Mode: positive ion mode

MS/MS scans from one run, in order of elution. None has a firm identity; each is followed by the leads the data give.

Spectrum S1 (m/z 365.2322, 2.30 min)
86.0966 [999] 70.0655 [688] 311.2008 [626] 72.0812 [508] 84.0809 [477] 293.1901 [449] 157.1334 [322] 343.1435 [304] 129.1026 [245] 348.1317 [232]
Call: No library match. No confident formula. Losses from the precursor: 3 H2O to 311.2008. Low-mass fragments fit 129.1026 C6H13N2O+, 86.0966 C5H12N+, 84.0809 C5H10N+, 72.0812 C4H10N+, 70.0655 C4H8N+.

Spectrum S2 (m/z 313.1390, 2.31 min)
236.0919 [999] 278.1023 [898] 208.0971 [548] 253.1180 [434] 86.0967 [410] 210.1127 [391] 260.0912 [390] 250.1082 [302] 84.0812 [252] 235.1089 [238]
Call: Ion formula probably C14H21N2O6+.
Peak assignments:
- m/z 84.0812 C5H10N+
- m/z 86.0967 C5H12N+
- m/z 208.0971 C11H14NO3+
- m/z 210.1127 C11H16NO3+
- m/z 235.1089 C12H15N2O3+
- m/z 236.0919 C12H14NO4+
- m/z 250.1082 C13H16NO4+
- m/z 253.1180 C12H17N2O4+
- m/z 260.0912 C14H14NO4+
- m/z 278.1023 C14H16NO5+

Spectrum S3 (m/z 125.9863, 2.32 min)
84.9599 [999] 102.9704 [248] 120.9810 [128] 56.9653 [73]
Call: Likely calcium adduct ion: CaC3H4NO2+.

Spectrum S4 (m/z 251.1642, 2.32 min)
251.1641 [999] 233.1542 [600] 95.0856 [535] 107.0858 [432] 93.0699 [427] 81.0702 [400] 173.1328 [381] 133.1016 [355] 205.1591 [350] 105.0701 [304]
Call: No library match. No confident formula. Losses from the precursor: H2O to 233.1542, CH2O2 to 205.1591. Low-mass fragments fit 173.1328 C13H17+, 133.1016 C10H13+, 107.0858 C8H11+, 105.0701 C8H9+, 95.0856 C7H11+, 93.0699 C7H9+, 81.0702 C6H9+.

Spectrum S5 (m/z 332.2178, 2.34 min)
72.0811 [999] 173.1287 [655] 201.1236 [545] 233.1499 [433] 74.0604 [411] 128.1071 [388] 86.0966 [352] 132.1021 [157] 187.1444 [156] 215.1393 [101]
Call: Likely formula C15H29N3O5 ([M+H]+, ion C15H30N3O5+).
Peak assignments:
- m/z 72.0811 C4H10N+
- m/z 74.0604 C3H8NO+
- m/z 86.0966 C5H12N+
- m/z 128.1071 C7H14NO+
- m/z 132.1021 C6H14NO2+
- m/z 173.1287 C8H17N2O2+
- m/z 187.1444 C9H19N2O2+
- m/z 201.1236 C9H17N2O3+
- m/z 215.1393 C10H19N2O3+
- m/z 233.1499 C10H21N2O4+
Chance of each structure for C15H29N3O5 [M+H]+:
- Thr-Val-Leu, CC(C)CC(NC(=O)C(NC(=O)C(N)C(C)O)C(C)C)C(=O)O, p=0.20
- Thr-Val-Ile, CCC(C)C(NC(=O)C(NC(=O)C(N)C(C)O)C(C)C)C(=O)O, p=0.14
- other, p=0.66

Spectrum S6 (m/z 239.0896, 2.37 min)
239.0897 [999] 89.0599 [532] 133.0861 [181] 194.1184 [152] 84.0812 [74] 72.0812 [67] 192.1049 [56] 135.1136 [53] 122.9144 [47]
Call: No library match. No confident formula. Low-mass fragments fit 133.0861 C6H13O3+, 89.0599 C4H9O2+, 84.0812 C5H10N+, 72.0812 C4H10N+.

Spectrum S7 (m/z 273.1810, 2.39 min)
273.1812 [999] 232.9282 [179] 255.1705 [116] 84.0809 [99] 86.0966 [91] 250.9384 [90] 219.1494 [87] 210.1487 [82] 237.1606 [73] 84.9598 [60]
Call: Ion formula probably C13H25N2O4+. This scan alone may not settle the call.
Peak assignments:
- m/z 84.0809 C5H10N+
- m/z 86.0966 C5H12N+
- m/z 210.1487 C12H20NO2+
- m/z 219.1494 C13H19N2O+
- m/z 237.1606 C13H21N2O2+
- m/z 255.1705 C13H23N2O3+
- m/z 273.1812 C13H25N2O4+ precursor

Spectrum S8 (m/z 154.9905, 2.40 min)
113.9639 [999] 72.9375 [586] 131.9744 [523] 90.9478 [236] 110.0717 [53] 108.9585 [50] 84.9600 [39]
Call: Likely inorganic or metal-containing ion.

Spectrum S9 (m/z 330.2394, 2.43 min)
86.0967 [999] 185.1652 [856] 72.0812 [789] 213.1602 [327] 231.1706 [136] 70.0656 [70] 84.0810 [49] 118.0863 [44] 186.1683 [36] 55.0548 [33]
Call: Likely formula C16H31N3O4 ([M+H]+, ion C16H32N3O4+). Class: Polypeptides.
Peak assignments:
- m/z 70.0656 C4H8N+
- m/z 72.0812 C4H10N+
- m/z 84.0810 C5H10N+
- m/z 86.0967 C5H12N+
- m/z 118.0863 C5H12NO2+
- m/z 185.1652 C10H21N2O+
- m/z 213.1602 C11H21N2O2+
- m/z 231.1706 C11H23N2O3+
Chance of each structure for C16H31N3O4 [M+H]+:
- Leu-Val-Val, CC(C)CC(N)C(=O)NC(C(=O)NC(C(=O)O)C(C)C)C(C)C, p=0.11
- Ile-Val-Val, CCC(C)C(N)C(=O)NC(C(=O)NC(C(=O)O)C(C)C)C(C)C, p=0.05
- Val-Ile-Val, CCC(C)C(NC(=O)C(N)C(C)C)C(=O)NC(C(=O)O)C(C)C, p=0.05
- Val-Leu-Val, CC(C)CC(NC(=O)C(N)C(C)C)C(=O)NC(C(=O)O)C(C)C, p=0.03
- other, p=0.76

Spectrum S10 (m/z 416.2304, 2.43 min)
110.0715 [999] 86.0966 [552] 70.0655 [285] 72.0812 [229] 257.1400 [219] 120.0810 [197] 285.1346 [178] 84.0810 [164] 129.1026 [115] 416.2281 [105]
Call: [M+H]+ of C21H29N5O4; a weak lead is CC(C)CC(NC(=O)C(N)Cc1cnc[nH]1)C(=O)NC(Cc1ccccc1)C(=O)O or something close to it.
Peak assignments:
- m/z 70.0655 C4H8N+
- m/z 72.0812 C4H10N+
- m/z 84.0810 C5H10N+
- m/z 86.0966 C5H12N+
- m/z 110.0715 C5H8N3+
- m/z 120.0810 C8H10N+
- m/z 129.1026 C6H13N2O+
- m/z 257.1400 C14H17N4O+
- m/z 285.1346 C15H17N4O2+
- m/z 416.2281 C21H30N5O4+ precursor

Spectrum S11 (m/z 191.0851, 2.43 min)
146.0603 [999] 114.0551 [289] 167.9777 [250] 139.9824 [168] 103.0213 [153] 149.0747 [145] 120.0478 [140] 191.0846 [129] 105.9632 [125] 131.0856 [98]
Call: Likely formula C7H14N2O2S ([M+H]+, ion C7H15N2O2S+). Some main peaks are unassigned, so the spectrum may be mixed.

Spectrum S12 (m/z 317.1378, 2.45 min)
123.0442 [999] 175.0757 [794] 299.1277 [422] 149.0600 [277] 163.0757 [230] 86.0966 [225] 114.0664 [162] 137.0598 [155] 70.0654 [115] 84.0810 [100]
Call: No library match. Tentative formulas, best first: C12H22N4O4P+ (97% of fragment height). The first would be C12H21N4O4P as [M+H]+. If C12H22N4O4P+: assigned ions: 299.1277 C12H20N4O3P+, 114.0664 C4H8N3O+, 86.0966 C5H12N+, 84.0810 C5H10N+, 70.0654 C4H8N+. Losses from the precursor: H2O to 299.1277.

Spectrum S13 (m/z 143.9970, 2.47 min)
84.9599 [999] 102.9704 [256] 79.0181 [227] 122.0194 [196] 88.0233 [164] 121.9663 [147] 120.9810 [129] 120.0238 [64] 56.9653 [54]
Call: Likely inorganic or metal-containing ion. This scan alone may not settle the call.

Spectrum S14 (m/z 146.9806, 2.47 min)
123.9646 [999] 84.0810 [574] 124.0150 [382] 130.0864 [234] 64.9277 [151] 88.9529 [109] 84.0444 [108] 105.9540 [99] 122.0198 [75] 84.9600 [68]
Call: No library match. No confident formula.

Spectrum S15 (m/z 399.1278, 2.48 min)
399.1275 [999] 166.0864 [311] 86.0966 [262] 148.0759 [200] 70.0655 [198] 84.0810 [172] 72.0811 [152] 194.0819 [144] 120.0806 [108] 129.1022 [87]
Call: [M+Na]+ of C17H20N4O6, probably Riboflavin, Cc1cc2nc3c(=O)[nH]c(=O)nc-3n(CC(O)C(O)C(O)CO)c2cc1C. This scan alone may not settle the call.
Peak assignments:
- m/z 70.0655 C4H8N+
- m/z 72.0811 C4H10N+
- m/z 84.0810 C5H10N+
- m/z 86.0966 C5H12N+
- m/z 120.0806 C8H10N+
- m/z 129.1022 C6H13N2O+
- m/z 148.0759 C9H10NO+
- m/z 166.0864 C9H12NO2+
- m/z 194.0819 C10H12NO3+
- m/z 399.1275 C17H20N4NaO6+ precursor
Chance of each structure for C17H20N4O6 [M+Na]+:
- Riboflavin, Cc1cc2nc3c(=O)[nH]c(=O)nc-3n(CC(O)C(O)C(O)CO)c2cc1C, p=0.77
- other, p=0.23

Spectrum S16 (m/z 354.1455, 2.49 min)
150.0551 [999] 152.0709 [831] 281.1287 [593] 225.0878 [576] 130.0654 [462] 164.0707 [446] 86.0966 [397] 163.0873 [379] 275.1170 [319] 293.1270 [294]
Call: Tentatively Cc1ncc(CO)c(C2NC(C(=O)O)Cc3c2[nH]c2ccccc32)c1O (C19H19N3O4, [M+H]+).
Peak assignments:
- m/z 86.0966 C5H12N+
- m/z 130.0654 C9H8N+
- m/z 150.0551 C8H8NO2+
- m/z 152.0709 C8H10NO2+
- m/z 163.0873 C9H11N2O+
- m/z 164.0707 C9H10NO2+
- m/z 225.0878 C10H13N2O4+
- m/z 275.1170 C18H15N2O+
- m/z 281.1287 C17H17N2O2+
Chance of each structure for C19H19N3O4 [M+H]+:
- Cc1ncc(CO)c(C2NC(C(=O)O)Cc3c2[nH]c2ccccc32)c1O, p=0.52
- other, p=0.48

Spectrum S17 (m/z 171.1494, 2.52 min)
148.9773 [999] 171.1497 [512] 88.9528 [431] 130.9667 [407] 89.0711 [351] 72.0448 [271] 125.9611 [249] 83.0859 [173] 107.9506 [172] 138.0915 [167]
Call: Likely formula C9H18N2O ([M+H]+, ion C9H19N2O+). Some main peaks are unassigned, so the spectrum may be mixed.

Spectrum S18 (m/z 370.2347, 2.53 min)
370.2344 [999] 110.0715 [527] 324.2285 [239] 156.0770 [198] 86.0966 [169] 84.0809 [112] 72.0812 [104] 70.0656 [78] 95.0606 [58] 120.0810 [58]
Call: Ion formula probably C18H32N3O5+. This scan alone may not settle the call.
Peak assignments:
- m/z 70.0656 C4H8N+
- m/z 72.0812 C4H10N+
- m/z 84.0809 C5H10N+
- m/z 86.0966 C5H12N+
- m/z 95.0606 C5H7N2+
- m/z 110.0715 C5H8N3+
- m/z 120.0810 C8H10N+
- m/z 156.0770 C6H10N3O2+
- m/z 324.2285 C17H30N3O3+
- m/z 370.2344 C18H32N3O5+ precursor

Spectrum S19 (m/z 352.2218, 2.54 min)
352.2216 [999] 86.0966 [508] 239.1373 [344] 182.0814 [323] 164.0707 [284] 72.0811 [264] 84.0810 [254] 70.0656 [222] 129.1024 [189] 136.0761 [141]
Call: Likely formula C16H31N3O4 ([M+Na]+, ion C16H31N3NaO4+).
Peak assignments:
- m/z 70.0656 C4H8N+
- m/z 72.0811 C4H10N+
- m/z 84.0810 C5H10N+
- m/z 86.0966 C5H12N+
- m/z 129.1024 C6H13N2O+
- m/z 136.0761 C8H10NO+
- m/z 164.0707 C9H10NO2+
- m/z 182.0814 C9H12NO3+
- m/z 239.1373 C10H20N2NaO3+
- m/z 352.2216 C16H31N3NaO4+ precursor
Chance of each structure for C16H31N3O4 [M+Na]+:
- Val-Val-Ile, CCC(C)C(NC(=O)C(NC(=O)C(N)C(C)C)C(C)C)C(=O)O, p=0.10
- Val-Val-Leu, CC(C)CC(NC(=O)C(NC(=O)C(N)C(C)C)C(C)C)C(=O)O, p=0.03
- other, p=0.87

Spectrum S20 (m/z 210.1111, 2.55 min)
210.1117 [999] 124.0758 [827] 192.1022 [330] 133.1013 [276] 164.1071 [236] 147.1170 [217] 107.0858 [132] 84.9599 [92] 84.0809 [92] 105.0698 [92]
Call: Likely formula C11H15NO3 ([M+H]+, ion C11H16NO3+).
Peak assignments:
- m/z 84.0809 C5H10N+
- m/z 105.0698 C8H9+
- m/z 107.0858 C8H11+
- m/z 124.0758 C7H10NO+
- m/z 133.1013 C10H13+
- m/z 164.1071 C10H14NO+
- m/z 192.1022 C11H14NO2+
- m/z 210.1117 C11H16NO3+ precursor

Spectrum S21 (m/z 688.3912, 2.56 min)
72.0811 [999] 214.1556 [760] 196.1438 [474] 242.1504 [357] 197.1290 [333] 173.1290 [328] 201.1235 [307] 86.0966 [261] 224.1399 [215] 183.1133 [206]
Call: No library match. No confident formula. Low-mass fragments fit 86.0966 C5H12N+, 72.0811 C4H10N+.

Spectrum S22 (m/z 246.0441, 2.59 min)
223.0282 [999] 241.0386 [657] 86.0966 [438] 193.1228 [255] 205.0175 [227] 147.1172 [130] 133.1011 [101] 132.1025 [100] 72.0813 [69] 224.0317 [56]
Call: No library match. No confident formula. Low-mass fragments fit 72.0813 C4H10N+.

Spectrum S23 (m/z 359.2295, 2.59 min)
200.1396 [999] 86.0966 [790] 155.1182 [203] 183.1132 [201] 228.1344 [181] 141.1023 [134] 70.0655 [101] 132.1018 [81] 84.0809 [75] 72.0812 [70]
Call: [M+H]+ of C16H30N4O5; a weak lead is Asn-Leu-Ile, CCC(C)C(NC(=O)C(CC(C)C)NC(=O)C(N)CC(N)=O)C(=O)O or something close to it. Class: Polypeptides.
Peak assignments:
- m/z 70.0655 C4H8N+
- m/z 72.0812 C4H10N+
- m/z 84.0809 C5H10N+
- m/z 86.0966 C5H12N+
- m/z 132.1018 C6H14NO2+
- m/z 141.1023 C7H13N2O+
- m/z 155.1182 C8H15N2O+
- m/z 183.1132 C9H15N2O2+
- m/z 200.1396 C9H18N3O2+
- m/z 228.1344 C10H18N3O3+

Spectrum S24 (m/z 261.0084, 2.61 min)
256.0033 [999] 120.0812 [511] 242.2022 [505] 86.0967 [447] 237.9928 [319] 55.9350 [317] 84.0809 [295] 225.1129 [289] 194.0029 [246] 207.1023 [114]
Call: Likely iron adduct ion: FeC11H11NO3+.

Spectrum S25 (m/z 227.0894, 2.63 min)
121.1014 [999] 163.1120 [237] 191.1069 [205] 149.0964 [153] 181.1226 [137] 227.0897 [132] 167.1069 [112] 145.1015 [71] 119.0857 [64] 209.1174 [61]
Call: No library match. No confident formula.

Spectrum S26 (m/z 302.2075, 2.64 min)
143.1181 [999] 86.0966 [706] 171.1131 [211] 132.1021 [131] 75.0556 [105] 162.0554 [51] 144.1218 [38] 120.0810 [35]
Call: [M+H]+ of C14H27N3O4; a weak lead is Gly-Leu-Ile, CCC(C)C(NC(=O)C(CC(C)C)NC(=O)CN)C(=O)O or something close to it.
Peak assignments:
- m/z 75.0556 C2H7N2O+
- m/z 86.0966 C5H12N+
- m/z 132.1021 C6H14NO2+
- m/z 143.1181 C7H15N2O+
- m/z 162.0554 C9H8NO2+
- m/z 171.1131 C8H15N2O2+
Chance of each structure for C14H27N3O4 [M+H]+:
- Gly-Ile-Ile, CCC(C)C(NC(=O)C(NC(=O)CN)C(C)CC)C(=O)O, p=0.17
- Gly-Leu-Ile, CCC(C)C(NC(=O)C(CC(C)C)NC(=O)CN)C(=O)O, p=0.05
- Gly-Ile-Leu, CCC(C)C(NC(=O)CN)C(=O)NC(CC(C)C)C(=O)O, p=0.04
- other, p=0.74

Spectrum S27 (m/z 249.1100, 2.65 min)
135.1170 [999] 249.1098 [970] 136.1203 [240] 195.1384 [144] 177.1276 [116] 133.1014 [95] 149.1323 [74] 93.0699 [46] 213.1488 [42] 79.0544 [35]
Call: Likely formula C12H18O4 ([M+Na]+, ion C12H18NaO4+). Another ion of the same compound would help confirm this.
Peak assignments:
- m/z 93.0699 C7H9+
- m/z 133.1014 C10H13+
- m/z 135.1170 C10H15+
- m/z 249.1098 C12H18NaO4+ precursor

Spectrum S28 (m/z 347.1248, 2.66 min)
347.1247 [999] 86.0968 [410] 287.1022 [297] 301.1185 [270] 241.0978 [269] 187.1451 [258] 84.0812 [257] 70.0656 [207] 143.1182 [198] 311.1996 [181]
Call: Likely formula C17H18N2O6 ([M+H]+, ion C17H19N2O6+). This scan alone may not settle the call.
Peak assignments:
- m/z 70.0656 C4H8N+
- m/z 84.0812 C5H10N+
- m/z 86.0968 C5H12N+
- m/z 241.0978 C14H13N2O2+
- m/z 287.1022 C15H15N2O4+
- m/z 301.1185 C16H17N2O4+
- m/z 347.1247 C17H19N2O6+ precursor

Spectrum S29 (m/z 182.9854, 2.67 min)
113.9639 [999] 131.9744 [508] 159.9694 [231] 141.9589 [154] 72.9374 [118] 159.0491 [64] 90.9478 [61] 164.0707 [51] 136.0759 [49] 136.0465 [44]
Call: Likely inorganic or metal-containing ion.

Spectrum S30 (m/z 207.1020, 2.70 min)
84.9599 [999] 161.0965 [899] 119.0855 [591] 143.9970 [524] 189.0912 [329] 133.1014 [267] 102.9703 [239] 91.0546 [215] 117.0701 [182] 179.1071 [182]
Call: Ion formula C12H15O3+; adduct and structure open.
Peak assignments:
- m/z 91.0546 C7H7+
- m/z 117.0701 C9H9+
- m/z 119.0855 C9H11+
- m/z 133.1014 C10H13+
- m/z 161.0965 C11H13O+
- m/z 179.1071 C11H15O2+
- m/z 189.0912 C12H13O2+
Chance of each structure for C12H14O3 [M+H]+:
- 4-methyl-2-oxatricyclo[6.3.1.04,12]dodec-7-ene-3,9-dione, CC12CCC=C3C(=O)CCC(OC1=O)C32, p=0.08
- 3a,4,5,6,9,10-hexahydro-1H-benzo[d][1]benzofuran-2,8-dione, O=C1C=C2CCCC3OC(=O)CC23CC1, p=0.08
- CC12CCC(=O)C1C1(C=CC(=O)O1)CC2, p=0.06
- other, p=0.78
